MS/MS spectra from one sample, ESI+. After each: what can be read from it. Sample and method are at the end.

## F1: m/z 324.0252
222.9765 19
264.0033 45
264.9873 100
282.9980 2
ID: Neutral losses: C2H4O2 to 264.0033. Tentative formulas, best first: C8H16KNO8P+ (score 0.11, explains 100%). Retention 77.0 min.

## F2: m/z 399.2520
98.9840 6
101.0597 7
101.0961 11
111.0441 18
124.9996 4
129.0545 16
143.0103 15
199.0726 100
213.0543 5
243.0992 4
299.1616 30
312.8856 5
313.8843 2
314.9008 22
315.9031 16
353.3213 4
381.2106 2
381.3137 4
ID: Likely Tri(butoxyethyl)phosphate, CCCCOCCOP(=O)(OCCOCCCC)OCCOCCCC or a close isomer (C18H39O7P, [M+H]+). Estimated probability 0.87. Retention 77.1 min.
Fragment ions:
98.9840 = H4O4P+
101.0597 = C5H9O2+
101.0961 = C6H13O+
111.0441 = C6H7O2+
129.0545 = C6H9O3+
143.0103 = C2H8O5P+
199.0726 = C6H16O5P+
299.1616 = C12H28O6P+
Candidates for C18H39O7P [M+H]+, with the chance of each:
Tri(butoxyethyl)phosphate, CCCCOCCOP(=O)(OCCOCCCC)OCCOCCCC (44%)
something else (56%)

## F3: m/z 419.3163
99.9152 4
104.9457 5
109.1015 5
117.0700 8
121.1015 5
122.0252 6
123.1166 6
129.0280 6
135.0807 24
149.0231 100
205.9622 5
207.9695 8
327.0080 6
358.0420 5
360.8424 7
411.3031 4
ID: Ion C26H43O4+, likely [M+H]+ of C26H42O4; structure open. Estimated probability 0.85. Retention 77.1 min.
Fragment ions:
109.1015 = C8H13+
117.0700 = C9H9+
121.1015 = C9H13+
123.1166 = C9H15+
135.0807 = C9H11O+
149.0231 = C8H5O3+
Candidates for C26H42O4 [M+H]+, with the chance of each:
Diisononyl phthalate, CC(C)CCCCCCOC(=O)c1ccccc1C(=O)OCCCCCCC(C)C (30%)
Dinonyl phthalate, CCCCCCCCCOC(=O)c1ccccc1C(=O)OCCCCCCCCC (3%)
Octyl decyl phthalate, CCCCCCCCCCOC(=O)c1ccccc1C(=O)OCCCCCCCC (3%)
something else (64%)

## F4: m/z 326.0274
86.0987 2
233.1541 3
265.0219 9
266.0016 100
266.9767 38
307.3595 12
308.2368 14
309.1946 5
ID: Likely inorganic or metal-containing ion. A better scan would help confirm this. Estimated probability 0.78. Retention 77.3 min.

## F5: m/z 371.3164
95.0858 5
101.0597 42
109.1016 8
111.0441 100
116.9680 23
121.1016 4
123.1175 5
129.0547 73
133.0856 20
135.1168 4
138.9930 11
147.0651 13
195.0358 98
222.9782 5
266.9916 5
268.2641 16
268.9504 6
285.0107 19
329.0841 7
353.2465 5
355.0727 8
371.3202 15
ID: [M+H]+ of C22H42O4; a weak lead is Di(2-ethylhexyl) adipate, CCCCC(CC)COC(=O)CCCCC(=O)OCC(CC)CCCC or something close to it. Estimated probability 0.69. Retention 77.3 min.
Fragment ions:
95.0858 = C7H11+
101.0597 = C5H9O2+
109.1016 = C8H13+
111.0441 = C6H7O2+
121.1016 = C9H13+
123.1175 = C9H15+
129.0547 = C6H9O3+
135.1168 = C10H15+
147.0651 = C6H11O4+
Candidates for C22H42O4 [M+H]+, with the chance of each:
Di(2-ethylhexyl) adipate, CCCCC(CC)COC(=O)CCCCC(=O)OCC(CC)CCCC (38%)
Dioctyl adipate, CCCCCCCCOC(=O)CCCCC(=O)OCCCCCCCC (5%)
something else (57%)

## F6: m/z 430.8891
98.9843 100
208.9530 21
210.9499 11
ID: Likely inorganic or metal-containing ion. Estimated probability 0.80. Retention 77.4 min.

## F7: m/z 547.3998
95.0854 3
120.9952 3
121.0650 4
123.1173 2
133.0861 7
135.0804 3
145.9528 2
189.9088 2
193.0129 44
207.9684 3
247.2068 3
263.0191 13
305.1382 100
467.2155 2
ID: Ion C33H55O6+, likely [M+H]+ of C33H54O6; structure open. Estimated probability 0.96. Retention 77.4 min.
Fragment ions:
193.0129 = C9H5O5+
305.1382 = C17H21O5+
Candidates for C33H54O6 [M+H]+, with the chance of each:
Tris(2-ethylhexyl)trimellitate, CCCCC(CC)COC(=O)c1ccc(C(=O)OCC(CC)CCCC)c(C(=O)OCC(CC)CCCC)c1 (25%)
trioctyl benzene-1,2,4-tricarboxylate, CCCCCCCCOC(=O)c1ccc(C(=O)OCCCCCCCC)c(C(=O)OCCCCCCCC)c1 (19%)
tris(6-methylheptyl) benzene-1,2,4-tricarboxylate, CC(C)CCCCCOC(=O)c1ccc(C(=O)OCCCCCC(C)C)c(C(=O)OCCCCCC(C)C)c1 (5%)
something else (51%)

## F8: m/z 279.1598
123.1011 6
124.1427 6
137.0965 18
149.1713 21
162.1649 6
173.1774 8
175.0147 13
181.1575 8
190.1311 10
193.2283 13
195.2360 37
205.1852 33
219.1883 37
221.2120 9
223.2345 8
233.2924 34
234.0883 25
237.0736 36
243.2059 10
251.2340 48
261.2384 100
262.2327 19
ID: Composition C16H23O4+; not identified further. A better scan would help confirm this. Much of the strong signal is not assigned to this ion. Retention 77.6 min.

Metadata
Organism or sample type: Homo sapiens
Instrument: LTQ Orbitrap Velos
Strain: Calu-3
Method: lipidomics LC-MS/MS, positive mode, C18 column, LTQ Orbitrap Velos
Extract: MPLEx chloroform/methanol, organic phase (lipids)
Time: 12 h
Material: cultured lung cells, lipid extract
Treatment: mock infection
Title: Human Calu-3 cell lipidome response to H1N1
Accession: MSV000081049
